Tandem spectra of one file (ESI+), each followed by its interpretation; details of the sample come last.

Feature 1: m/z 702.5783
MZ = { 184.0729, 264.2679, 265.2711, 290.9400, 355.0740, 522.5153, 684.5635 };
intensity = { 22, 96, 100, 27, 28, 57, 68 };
Tentative composition C40H81NO6P+.

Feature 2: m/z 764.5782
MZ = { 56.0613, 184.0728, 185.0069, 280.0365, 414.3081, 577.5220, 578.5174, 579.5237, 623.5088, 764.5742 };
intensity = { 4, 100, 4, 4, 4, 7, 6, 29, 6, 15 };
A weak lead: PS O-35:0, C41H82NO9P, [M+H]+.
Annotated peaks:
  m/z 764.5742 C41H83NO9P+ (precursor)
  m/z 184.0728 C5H15NO4P+

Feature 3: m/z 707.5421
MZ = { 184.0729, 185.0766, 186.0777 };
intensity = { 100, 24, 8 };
Likely the lipid PC 30:0 (C38H76NO8P, [M+H]+). What was isolated is the M+1 isotope of that ion.

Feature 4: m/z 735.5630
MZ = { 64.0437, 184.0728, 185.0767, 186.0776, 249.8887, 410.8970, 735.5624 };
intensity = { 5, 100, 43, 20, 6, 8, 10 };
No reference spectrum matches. Ranked ion formulas (unconfirmed): C39H80N2O8P+ 0.13.

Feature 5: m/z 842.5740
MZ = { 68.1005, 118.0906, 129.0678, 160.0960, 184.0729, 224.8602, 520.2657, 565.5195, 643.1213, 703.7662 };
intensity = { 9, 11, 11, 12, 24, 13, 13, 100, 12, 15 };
Tentative composition C42H85NO13P+.
Annotated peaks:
  m/z 184.0729 C5H15NO4P+
  m/z 160.0960 C7H14NO3+

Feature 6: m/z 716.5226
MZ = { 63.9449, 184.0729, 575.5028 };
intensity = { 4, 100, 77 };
Tentative composition C39H75NO8P+. Likely class: Glycerophospholipids.
Annotated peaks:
  m/z 575.5028 C37H67O4+
  m/z 184.0729 C5H15NO4P+

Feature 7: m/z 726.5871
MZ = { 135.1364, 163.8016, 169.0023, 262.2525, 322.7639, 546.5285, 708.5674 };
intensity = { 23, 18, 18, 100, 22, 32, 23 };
Likely the lipid HexCer 36:2;O2 (C42H79NO8, [M+H]+).

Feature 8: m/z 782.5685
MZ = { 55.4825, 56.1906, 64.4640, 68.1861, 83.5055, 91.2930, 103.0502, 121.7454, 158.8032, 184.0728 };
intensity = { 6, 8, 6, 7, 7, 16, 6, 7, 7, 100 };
Ion C44H81NO8P+, likely [M+H]+ of C44H80NO8P; structure open. Likely class: Glycerophospholipids.
Annotated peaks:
  m/z 184.0728 C5H15NO4P+

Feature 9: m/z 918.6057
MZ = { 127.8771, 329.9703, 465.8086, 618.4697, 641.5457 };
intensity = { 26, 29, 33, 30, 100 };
Tentative composition C48H89NO13P+.
Annotated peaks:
  m/z 641.5457 C42H73O4+
  m/z 618.4697 C37H64NO6+

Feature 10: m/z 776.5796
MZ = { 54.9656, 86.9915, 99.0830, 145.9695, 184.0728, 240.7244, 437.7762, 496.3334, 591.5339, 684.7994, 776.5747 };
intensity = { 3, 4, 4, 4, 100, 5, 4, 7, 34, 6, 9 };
Tentative composition C42H83NO9P+. A better scan would help confirm this.
Annotated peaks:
  m/z 776.5747 C42H83NO9P+ (precursor)
  m/z 591.5339 C38H71O4+
  m/z 184.0728 C5H15NO4P+

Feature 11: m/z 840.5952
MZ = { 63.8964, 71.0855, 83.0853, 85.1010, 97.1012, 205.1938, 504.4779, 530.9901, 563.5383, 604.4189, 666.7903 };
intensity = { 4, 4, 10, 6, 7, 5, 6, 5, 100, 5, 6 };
Likely the lipid PI O-34:1 (C43H83O12P, [M+NH4]+).
Annotated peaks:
  m/z 604.4189 C28H63NO10P+
  m/z 563.5383 C37H71O3+
  m/z 504.4779 C33H62NO2+
  m/z 205.1938 C15H25+
  m/z 97.1012 C7H13+
  m/z 85.1010 C6H13+
  m/z 83.0853 C6H11+
  m/z 71.0855 C5H11+

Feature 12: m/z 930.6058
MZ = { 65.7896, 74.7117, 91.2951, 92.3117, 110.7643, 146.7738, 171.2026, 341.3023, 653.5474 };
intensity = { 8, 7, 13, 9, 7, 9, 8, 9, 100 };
Ion C49H89NO13P+, likely [M+NH4]+ of C49H85O13P; structure open. Likely class: Glycerophospholipids.

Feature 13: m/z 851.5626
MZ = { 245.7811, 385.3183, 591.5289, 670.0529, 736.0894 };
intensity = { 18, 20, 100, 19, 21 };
Tentative composition C44H84O13P+. Another ion of the same compound would help confirm this.

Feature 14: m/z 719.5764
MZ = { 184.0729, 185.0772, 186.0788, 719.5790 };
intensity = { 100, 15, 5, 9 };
Likely the lipid PC O-32:1 (C40H80NO7P, [M+H]+). What was isolated is the M+1 isotope of that ion.

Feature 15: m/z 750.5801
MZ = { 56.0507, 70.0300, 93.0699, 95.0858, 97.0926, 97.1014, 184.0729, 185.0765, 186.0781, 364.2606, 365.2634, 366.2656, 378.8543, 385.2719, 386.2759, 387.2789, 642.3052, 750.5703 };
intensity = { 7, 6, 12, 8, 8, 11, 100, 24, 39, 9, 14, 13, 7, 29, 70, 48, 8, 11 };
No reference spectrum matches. Formula: undetermined.

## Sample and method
Species: Homo sapiens
Mass spectrometer: Thermo Q Exactive Orbitrap
Study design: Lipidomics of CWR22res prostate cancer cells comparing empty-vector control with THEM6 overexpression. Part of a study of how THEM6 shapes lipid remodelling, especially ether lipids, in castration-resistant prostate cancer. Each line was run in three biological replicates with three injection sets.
Sample metadata: strain: CWR22res; extract: butanol-methanol 1:1; genotype: empty vector control; material: prostate cancer cells; condition: CWR22res_EV
Title: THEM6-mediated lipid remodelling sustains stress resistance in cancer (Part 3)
